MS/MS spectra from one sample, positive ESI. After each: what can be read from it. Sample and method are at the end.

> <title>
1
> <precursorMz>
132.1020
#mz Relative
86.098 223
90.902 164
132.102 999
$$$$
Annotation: Ion C6H14NO2+, likely [M+H]+ of C6H13NO2; structure open. Likely class: Carboxylic acids and derivatives. This scan alone may not settle the call. Retention 2.6 min.
Fragment ions: m/z 132.102 precursor; m/z 86.098 C5H12N+ (loss of CH2O2)
Structure candidates for C6H13NO2 [M+H]+, most likely first: Isoleucine, CCC(C)C(N)C(=O)O, p=0.28; Leucine, CC(C)CC(N)C(=O)O, p=0.03; none of these, p=0.69

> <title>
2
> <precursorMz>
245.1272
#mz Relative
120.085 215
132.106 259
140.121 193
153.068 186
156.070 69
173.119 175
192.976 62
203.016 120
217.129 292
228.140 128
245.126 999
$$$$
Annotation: Ion formula probably C14H17N2O2+. Retention 2.2 min.

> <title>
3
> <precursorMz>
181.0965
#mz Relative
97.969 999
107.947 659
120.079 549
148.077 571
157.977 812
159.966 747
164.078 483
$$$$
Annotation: Ion formula probably C9H13N2O2+. Possibly formed in the source. Retention 1.7 min.

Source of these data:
Acquired on: maXis
Study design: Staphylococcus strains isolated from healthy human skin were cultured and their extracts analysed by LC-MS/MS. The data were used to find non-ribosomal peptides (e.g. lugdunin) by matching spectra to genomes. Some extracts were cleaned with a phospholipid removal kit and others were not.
Run details: run type: blank
Data set: Staphylococcus healthy skin isolates
Accession: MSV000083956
